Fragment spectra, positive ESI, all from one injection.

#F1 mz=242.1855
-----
#1 225.1595 | 100 <C12H21N2O2+>
#2 242.1867 | 92 <C12H24N3O2+ precursor>
#3 141.1014 | 20 <C7H13N2O+>
#4 197.1666 | 16
#5 113.1063 | 14 <C6H13N2+>
#6 86.0957 | 11 <C5H12N+>
#7 124.0739 | 10
#8 129.1008 | 8 <C6H13N2O+>
#9 152.1415 | 8
#10 114.0453 | 7
#11 197.1256 | 7
#12 132.0985 | 6
#13 197.9922 | 6
#14 84.0797 | 6 <C5H10N+>
#15 100.0744 | 5 <C5H10NO+>
#16 110.0711 | 5 <C5H8N3+>
#17 170.1013 | 5
#18 96.0737 | 4
#19 236.1711 | 4
#20 114.0887 | 4
#21 113.0323 | 4
#22 175.1027 | 4
#23 181.0936 | 4
#24 149.9826 | 4
#25 84.0361 | 3
#26 201.1234 | 3
#27 154.0696 | 3
#28 152.1603 | 3
-----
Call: Likely formula C12H23N3O2 ([M+H]+, ion C12H24N3O2+). It comes off at 37 s.
Chance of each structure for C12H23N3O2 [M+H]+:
- 3-(4-aminobutyl)-6-(2-methylpropyl)piperazine-2,5-dione, CC(C)CC1NC(=O)C(CCCCN)NC1=O 0.40
- 3-(4-aminobutyl)-6-[(2S)-butan-2-yl]piperazine-2,5-dione, CCC(C)C1NC(=O)C(CCCCN)NC1=O (in silico) 0.10
- not listed 0.50

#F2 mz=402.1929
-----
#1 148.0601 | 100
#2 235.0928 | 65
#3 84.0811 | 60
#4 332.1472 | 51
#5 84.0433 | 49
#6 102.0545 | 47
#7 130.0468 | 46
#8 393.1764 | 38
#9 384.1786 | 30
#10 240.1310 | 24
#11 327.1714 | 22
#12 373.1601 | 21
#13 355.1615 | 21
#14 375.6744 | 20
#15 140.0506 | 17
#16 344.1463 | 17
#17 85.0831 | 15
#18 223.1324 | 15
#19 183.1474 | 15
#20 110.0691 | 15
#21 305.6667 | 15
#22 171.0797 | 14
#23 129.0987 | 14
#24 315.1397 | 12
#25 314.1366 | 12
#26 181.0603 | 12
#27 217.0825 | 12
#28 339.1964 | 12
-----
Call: Low-mass fragments fit 102.0545 C4H8NO2+, 84.0811 C5H10N+. Possible markers: 84.0811 (lysine or pipecolate immonium). It comes off at 39 s.

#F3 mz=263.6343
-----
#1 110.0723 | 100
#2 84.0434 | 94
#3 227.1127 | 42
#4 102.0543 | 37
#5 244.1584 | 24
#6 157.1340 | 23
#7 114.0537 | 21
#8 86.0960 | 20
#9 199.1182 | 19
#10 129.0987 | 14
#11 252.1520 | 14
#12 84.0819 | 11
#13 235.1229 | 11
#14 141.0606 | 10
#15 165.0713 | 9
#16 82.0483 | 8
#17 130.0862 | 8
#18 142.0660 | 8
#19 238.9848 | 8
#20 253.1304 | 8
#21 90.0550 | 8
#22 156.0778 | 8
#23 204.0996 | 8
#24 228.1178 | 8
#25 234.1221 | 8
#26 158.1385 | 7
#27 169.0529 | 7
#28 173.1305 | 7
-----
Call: Unassigned. It comes off at 39 s.

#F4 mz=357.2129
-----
#1 244.1277 | 100 <C10H18N3O4+>
#2 357.2136 | 56 <C16H29N4O5+ precursor>
#3 147.0748 | 25 <C5H11N2O3+>
#4 185.1669 | 21
#5 129.1049 | 14
#6 213.1549 | 13
#7 227.1017 | 10 <C10H15N2O4+>
#8 130.0489 | 9 <C5H8NO3+>
#9 86.0997 | 9
#10 148.0638 | 9
#11 211.1373 | 8
#12 240.1238 | 8 <C12H18NO4+>
#13 101.0762 | 7
#14 126.0555 | 7 <C6H8NO2+>
#15 84.0784 | 7
#16 245.1364 | 7
#17 314.1805 | 6
#18 183.1579 | 6
#19 241.1394 | 6
#20 220.0867 | 6
#21 334.1003 | 6
#22 337.8068 | 6
#23 110.0695 | 5
#24 131.1086 | 5
#25 238.1228 | 5
#26 355.2840 | 5
#27 84.0398 | 5
#28 140.0783 | 5
-----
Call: [M+H]+ of C16H28N4O5; a weak lead is Ile-Pro-Gln, CCC(C)C(N)C(=O)N1CCCC1C(=O)NC(CCC(N)=O)C(=O)O or something close to it. This scan alone may not settle the call. It comes off at 39 s.
Chance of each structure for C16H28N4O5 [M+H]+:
- Ile-Pro-Gln, CCC(C)C(N)C(=O)N1CCCC1C(=O)NC(CCC(N)=O)C(=O)O 0.31
- Leu-Pro-Gln, CC(C)CC(N)C(=O)N1CCCC1C(=O)NC(CCC(N)=O)C(=O)O 0.16
- not listed 0.53

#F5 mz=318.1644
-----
#1 187.0722 | 100 <C7H11N2O4+>
#2 159.0770 | 94 <C6H11N2O3+>
#3 86.0956 | 58 <C5H12N+>
#4 132.1027 | 39 <C6H14NO2+>
#5 141.0651 | 36 <C6H9N2O2+>
#6 102.0536 | 30 <C4H8NO2+>
#7 243.1313 | 14 <C11H19N2O4+>
#8 188.0748 | 11
#9 197.1269 | 9 <C10H17N2O2+>
#10 84.0438 | 9 <C4H6NO+>
#11 85.0256 | 9
#12 201.1209 | 8
#13 142.0499 | 7 <C6H8NO3+>
#14 160.0767 | 7
#15 124.0374 | 7
#16 300.1544 | 7 <C13H22N3O5+>
#17 103.0598 | 5
#18 116.0699 | 5 <C5H10NO2+>
#19 205.0953 | 5 <C11H13N2O2+>
#20 161.0903 | 4 <C6H13N2O3+>
#21 203.1154 | 4
#22 75.0541 | 4 <C2H7N2O+>
#23 133.1042 | 4
#24 314.6699 | 4
#25 190.0968 | 4
#26 108.0586 | 4
#27 124.0811 | 4
#28 163.0507 | 3
-----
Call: [M+H]+ of C13H23N3O6; a weak lead is Gly-Glu-Leu, CC(C)CC(NC(=O)C(CCC(=O)O)NC(=O)CN)C(=O)O or something close to it. Class: Carboxylic acids and derivatives. It comes off at 40 s.
Chance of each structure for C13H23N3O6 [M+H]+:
- Gly-Glu-Leu, CC(C)CC(NC(=O)C(CCC(=O)O)NC(=O)CN)C(=O)O 0.33
- Gly-Glu-Ile, CCC(C)C(NC(=O)C(CCC(=O)O)NC(=O)CN)C(=O)O 0.09
- not listed 0.58

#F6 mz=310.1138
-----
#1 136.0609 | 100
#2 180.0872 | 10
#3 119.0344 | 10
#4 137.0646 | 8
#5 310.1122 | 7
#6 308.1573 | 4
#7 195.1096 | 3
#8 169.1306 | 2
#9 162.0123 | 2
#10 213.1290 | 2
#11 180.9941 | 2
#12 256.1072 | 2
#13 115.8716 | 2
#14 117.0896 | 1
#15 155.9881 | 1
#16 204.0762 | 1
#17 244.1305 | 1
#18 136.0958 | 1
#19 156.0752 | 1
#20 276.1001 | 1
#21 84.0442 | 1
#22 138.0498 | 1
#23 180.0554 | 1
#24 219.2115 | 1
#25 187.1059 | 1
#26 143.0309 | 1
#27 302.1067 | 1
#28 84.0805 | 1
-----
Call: Tentative composition C12H16N5O5+. Class: Purine nucleosides. It comes off at 41 s.
Chance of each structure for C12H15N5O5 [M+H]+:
- CC(=O)OCC1OC(n2cnc3c(N)ncnc32)C(O)C1O 0.10
- CC(=O)Nc1ncnc2c1ncn2C1OC(CO)C(O)C1O 0.03
- not listed 0.87

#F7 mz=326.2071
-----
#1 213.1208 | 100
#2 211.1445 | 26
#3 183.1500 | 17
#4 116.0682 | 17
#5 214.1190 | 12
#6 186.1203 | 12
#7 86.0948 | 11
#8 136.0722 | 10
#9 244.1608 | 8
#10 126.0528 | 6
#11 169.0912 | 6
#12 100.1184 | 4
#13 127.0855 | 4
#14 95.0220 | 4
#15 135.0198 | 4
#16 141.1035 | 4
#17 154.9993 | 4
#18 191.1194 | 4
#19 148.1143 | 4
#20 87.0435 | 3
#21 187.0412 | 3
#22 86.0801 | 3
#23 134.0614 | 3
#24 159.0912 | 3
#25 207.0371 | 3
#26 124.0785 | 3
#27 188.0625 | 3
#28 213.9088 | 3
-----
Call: The ion is C16H28N3O4+. This scan alone may not settle the call. Much of the strong signal is not assigned to this ion. It comes off at 42 s.

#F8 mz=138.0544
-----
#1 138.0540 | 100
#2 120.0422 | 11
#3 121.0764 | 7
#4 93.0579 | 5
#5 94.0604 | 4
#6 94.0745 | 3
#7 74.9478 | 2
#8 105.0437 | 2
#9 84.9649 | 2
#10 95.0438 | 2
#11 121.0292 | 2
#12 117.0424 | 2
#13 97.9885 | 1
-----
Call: The ion is C7H8NO2+. It comes off at 43 s.

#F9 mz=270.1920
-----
#1 270.1909 | 100 <C12H24N5O2+ precursor>
#2 211.1421 | 59
#3 183.1506 | 31
#4 98.0593 | 16 <C5H8NO+>
#5 184.1511 | 6
#6 253.1609 | 5
#7 172.0283 | 5
#8 212.1606 | 4
#9 138.1274 | 4 <C9H16N+>
#10 86.0968 | 4 <C5H12N+>
#11 110.0595 | 4 <C6H8NO+>
#12 112.0856 | 4 <C5H10N3+>
#13 166.1192 | 2
#14 141.0993 | 2
#15 225.9926 | 2
#16 89.9381 | 2
#17 127.0456 | 2
#18 127.0865 | 2
#19 155.0807 | 2
#20 185.1037 | 2
#21 221.0582 | 2
#22 84.0427 | 2
#23 99.0559 | 2
#24 101.0782 | 2
#25 216.0923 | 2
#26 84.0820 | 2
#27 116.0692 | 2
#28 185.1574 | 2
-----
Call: [M+H]+ of C12H23N5O2; a weak lead is cyclo(L-Leu-Arg), CC(C)CC1NC(=O)C(CCCNC(=N)N)NC1=O or something close to it. Class: Carboxylic acids and derivatives. It comes off at 46 s.
Chance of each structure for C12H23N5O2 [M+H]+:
- cyclo(L-Leu-Arg), CC(C)CC1NC(=O)C(CCCNC(=N)N)NC1=O 0.44
- CCC(C)C1NC(=O)C(CCCNC(=N)N)NC1=O (in silico) 0.07
- not listed 0.49

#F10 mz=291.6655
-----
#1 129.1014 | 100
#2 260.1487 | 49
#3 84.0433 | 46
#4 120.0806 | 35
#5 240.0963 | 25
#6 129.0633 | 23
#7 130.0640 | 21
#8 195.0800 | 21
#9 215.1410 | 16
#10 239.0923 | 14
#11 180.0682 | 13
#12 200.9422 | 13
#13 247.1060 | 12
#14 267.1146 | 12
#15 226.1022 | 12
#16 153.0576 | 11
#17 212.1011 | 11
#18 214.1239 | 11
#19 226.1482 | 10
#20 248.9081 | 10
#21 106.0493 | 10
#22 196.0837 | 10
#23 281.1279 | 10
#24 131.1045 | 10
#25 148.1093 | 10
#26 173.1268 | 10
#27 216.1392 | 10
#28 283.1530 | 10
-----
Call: Not annotated. It comes off at 46 s.

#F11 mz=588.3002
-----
#1 187.1071 | 100 <C8H15N2O3+>
#2 303.1289 | 72
#3 384.1862 | 71
#4 402.2000 | 61
#5 285.1177 | 53
#6 202.0829 | 41
#7 157.0584 | 19
#8 185.0551 | 18
#9 268.0905 | 17
#10 374.2061 | 14 <C20H28N3O4+>
#11 403.1939 | 11
#12 257.1167 | 10 <C16H17O3+>
#13 385.1762 | 10 <C21H25N2O5+>
#14 187.1376 | 9
#15 376.1654 | 8 <C10H26N5O10+>
#16 200.0795 | 7
#17 286.1800 | 7 <C18H24NO2+>
#18 385.2033 | 7
#19 570.2925 | 7
#20 116.0754 | 6
#21 156.1402 | 6
#22 183.1069 | 6
#23 122.0828 | 6
#24 242.0305 | 6
#25 258.1180 | 6
#26 580.1677 | 6
#27 122.0595 | 6 <C7H8NO+>
#28 202.1096 | 6
-----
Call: Tentative composition C24H42N7O10+. It comes off at 48 s.

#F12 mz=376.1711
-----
#1 132.1005 | 100 <C6H14NO2+>
#2 86.0954 | 62 <C5H12N+>
#3 247.1279 | 47 <C10H19N2O5+>
#4 227.0656 | 36 <C9H11N2O5+>
#5 181.0613 | 35 <C8H9N2O3+>
#6 199.0711 | 33 <C8H11N2O4+>
#7 102.0541 | 30 <C4H8NO2+>
#8 217.0791 | 25
#9 245.0752 | 21 <C9H13N2O6+>
#10 84.0447 | 15 <C4H6NO+>
#11 294.1428 | 8 <C14H20N3O4+>
#12 201.1231 | 7 <C9H17N2O3+>
#13 141.1017 | 7 <C7H13N2O+>
#14 376.1696 | 7 <C15H26N3O8+ precursor>
#15 358.1603 | 6 <C15H24N3O7+>
#16 87.0978 | 6
#17 88.0385 | 6 <C3H6NO2+>
#18 110.0186 | 5
#19 166.0866 | 5 <C9H12NO2+>
#20 340.1480 | 5 <C15H22N3O6+>
#21 182.0592 | 5 <C12H8NO+>
#22 129.0637 | 5
#23 199.0270 | 5
#24 139.0533 | 5 <C11H7+>
#25 249.1310 | 4
#26 228.0682 | 4
#27 155.0826 | 4
#28 248.1313 | 4
-----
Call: [M+H]+ of C15H25N3O8; a weak lead is Glu-Asp-Ile, CCC(C)C(NC(=O)C(CC(=O)O)NC(=O)C(N)CCC(=O)O)C(=O)O or something close to it. Class: Polypeptides. It comes off at 49 s.
Chance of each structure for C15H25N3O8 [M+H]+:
- Glu-Asp-Ile, CCC(C)C(NC(=O)C(CC(=O)O)NC(=O)C(N)CCC(=O)O)C(=O)O 0.28
- Glu-Asp-Leu, CC(C)CC(NC(=O)C(CC(=O)O)NC(=O)C(N)CCC(=O)O)C(=O)O 0.05
- not listed 0.67

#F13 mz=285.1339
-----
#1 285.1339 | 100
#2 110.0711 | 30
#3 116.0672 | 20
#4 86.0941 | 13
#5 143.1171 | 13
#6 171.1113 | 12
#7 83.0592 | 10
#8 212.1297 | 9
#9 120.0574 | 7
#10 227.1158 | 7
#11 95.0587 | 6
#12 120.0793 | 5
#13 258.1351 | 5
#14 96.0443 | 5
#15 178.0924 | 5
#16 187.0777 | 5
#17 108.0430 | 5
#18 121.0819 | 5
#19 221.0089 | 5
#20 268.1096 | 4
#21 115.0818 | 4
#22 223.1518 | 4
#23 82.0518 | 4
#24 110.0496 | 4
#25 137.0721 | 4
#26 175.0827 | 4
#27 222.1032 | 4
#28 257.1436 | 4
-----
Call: Tentative composition C15H17N4O2+. This scan alone may not settle the call. It comes off at 49 s.

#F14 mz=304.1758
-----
#1 304.1772 | 100 <C15H22N5O2+ precursor>
#2 245.1287 | 52 <C14H17N2O2+>
#3 217.1318 | 15 <C13H17N2O+>
#4 120.0810 | 15 <C8H10N+>
#5 246.1250 | 12
#6 98.0598 | 10 <C5H8NO+>
#7 154.0723 | 10 <C5H8N5O+>
#8 200.1053 | 9
#9 86.0959 | 8 <C5H12N+>
#10 172.1149 | 7
#11 287.1524 | 7
#12 91.0533 | 5 <C7H7+>
#13 175.0819 | 4
#14 262.1543 | 4 <C14H20N3O2+>
#15 130.0643 | 4 <C9H8N+>
#16 302.0456 | 4
#17 87.0560 | 3 <C3H7N2O+>
#18 111.1149 | 3
#19 128.0318 | 3
#20 136.0779 | 3
#21 145.0622 | 3
#22 147.0939 | 3
#23 216.1490 | 3 <C13H18N3+>
#24 243.0444 | 3
#25 263.1223 | 3
#26 84.0815 | 3 <C5H10N+>
#27 236.1505 | 3 <C11H18N5O+>
#28 159.0491 | 3
-----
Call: [M+H]+ of C15H21N5O2; probably N=C(N)NCCCC1NC(=O)C(Cc2ccccc2)NC1=O or a near isomer. Class: Carboxylic acids and derivatives. It comes off at 49 s.
Chance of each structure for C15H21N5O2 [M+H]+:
- N=C(N)NCCCC1NC(=O)C(Cc2ccccc2)NC1=O 0.75
- not listed 0.25

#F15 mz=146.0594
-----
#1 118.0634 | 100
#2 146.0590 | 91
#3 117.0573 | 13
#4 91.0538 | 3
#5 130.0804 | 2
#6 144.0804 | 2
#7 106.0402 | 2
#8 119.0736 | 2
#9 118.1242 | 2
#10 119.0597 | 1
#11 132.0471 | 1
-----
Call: The ion is C9H8NO+. This scan alone may not settle the call. It comes off at 51 s.

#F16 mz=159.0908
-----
#1 159.0916 | 100 <C10H11N2+ precursor>
#2 132.0799 | 50 <C9H10N+>
#3 117.0561 | 26 <C8H7N+•>
#4 130.0629 | 23
#5 142.0660 | 17 <C10H8N+>
#6 118.9434 | 6
#7 112.9687 | 5
#8 100.9295 | 5
#9 115.0487 | 5
#10 117.0802 | 5
#11 91.0514 | 5
#12 146.9590 | 5
#13 124.9964 | 4
#14 157.0781 | 4
-----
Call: Likely formula C10H10N2 ([M+H]+, ion C10H11N2+). This scan alone may not settle the call. It comes off at 52 s.

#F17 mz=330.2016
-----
#1 217.1181 | 100 <C9H17N2O4+>
#2 186.1203 | 39
#3 211.1440 | 28 <C11H19N2O2+>
#4 116.0701 | 15 <C5H10NO2+>
#5 183.1508 | 14
#6 199.1037 | 12
#7 330.2040 | 12 <C15H28N3O5+ precursor>
#8 301.0500 | 11
#9 127.0853 | 10 <C6H11N2O+>
#10 212.1491 | 10
#11 141.1021 | 8 <C7H13N2O+>
#12 86.0978 | 7
#13 215.1061 | 7 <C14H15O2+>
#14 214.1199 | 6
#15 215.1310 | 6
#16 218.1180 | 6 <C13H16NO2+>
#17 225.0426 | 5
#18 244.1480 | 5
#19 313.1552 | 5
#20 169.0668 | 5
#21 84.0915 | 5
#22 88.0387 | 5 <C3H6NO2+>
#23 129.1162 | 5
#24 97.0469 | 4
#25 138.0677 | 4
#26 157.1420 | 4
#27 173.1234 | 4
#28 121.0794 | 4
-----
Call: Likely formula C15H27N3O5 ([M+H]+, ion C15H28N3O5+). It comes off at 52 s.
Chance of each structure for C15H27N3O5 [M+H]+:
- Ile-Pro-Thr, CCC(C)C(N)C(=O)N1CCCC1C(=O)NC(C(=O)O)C(C)O 0.38
- Leu-Pro-Thr, CC(C)CC(N)C(=O)N1CCCC1C(=O)NC(C(=O)O)C(C)O 0.09
- not listed 0.53

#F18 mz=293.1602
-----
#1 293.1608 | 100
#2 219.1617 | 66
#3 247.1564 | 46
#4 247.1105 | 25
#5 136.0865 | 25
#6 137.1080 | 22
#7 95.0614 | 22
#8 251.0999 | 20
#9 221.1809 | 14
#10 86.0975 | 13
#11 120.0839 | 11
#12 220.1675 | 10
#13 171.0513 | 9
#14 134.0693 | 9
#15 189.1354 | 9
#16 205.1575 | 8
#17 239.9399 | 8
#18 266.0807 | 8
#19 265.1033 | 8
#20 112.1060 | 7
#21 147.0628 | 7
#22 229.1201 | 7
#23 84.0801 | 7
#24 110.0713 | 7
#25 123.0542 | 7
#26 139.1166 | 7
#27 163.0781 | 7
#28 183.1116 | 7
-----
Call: Tentative composition C14H21N4O3+. This scan alone may not settle the call. It comes off at 53 s.

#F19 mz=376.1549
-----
#1 116.0694 | 100 <C5H10NO2+>
#2 233.0946 | 48 <C9H17N2O3S+>
#3 217.0805 | 39 <C8H13N2O5+>
#4 167.0798 | 29 <C8H11N2O2+>
#5 185.0911 | 29 <C8H13N2O3+>
#6 84.0432 | 19 <C4H6NO+>
#7 102.0543 | 10 <C4H8NO2+>
#8 245.0744 | 10
#9 243.0774 | 8
#10 261.0851 | 8 <C13H13N2O4+>
#11 199.0851 | 7 <C12H11N2O+>
#12 243.1325 | 7 <C11H19N2O4+>
#13 215.0808 | 6 <C12H11N2O2+>
#14 117.0713 | 6
#15 247.1100 | 5 <C10H19N2O3S+>
#16 234.0940 | 5 <C13H16NOS+>
#17 88.0375 | 5
#18 139.0475 | 5
#19 298.1378 | 5 <C13H20N3O5+>
#20 233.0511 | 4
#21 186.0948 | 4
#22 86.0935 | 4
#23 132.1029 | 4
#24 122.0613 | 4
#25 168.0856 | 4
#26 188.0641 | 4
#27 94.0606 | 3
#28 110.0556 | 3
-----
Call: Likely formula C15H25N3O6S ([M+H]+, ion C15H26N3O6S+). Class: Carboxylic acids and derivatives. This scan alone may not settle the call. It comes off at 53 s.
Chance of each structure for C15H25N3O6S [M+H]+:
- Glu-Met-Pro, CSCCC(NC(=O)C(N)CCC(=O)O)C(=O)N1CCCC1C(=O)O 0.39
- not listed 0.61

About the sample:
Species named by the depositors: Homo sapiens
Acquired on: maXis
Study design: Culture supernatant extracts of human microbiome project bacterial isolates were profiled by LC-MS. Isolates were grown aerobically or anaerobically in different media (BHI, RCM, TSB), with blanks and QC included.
Run details: method: C18 reverse phase, positive ESI, maXis Impact HD; strain: Prevotella denticola F0289, Oral Taxon 291; setting: anaerobic; medium: tryptic soy broth; material: culture supernatant; extract: SPE, 100% methanol elution
Title: HMP cultures full set
Accession: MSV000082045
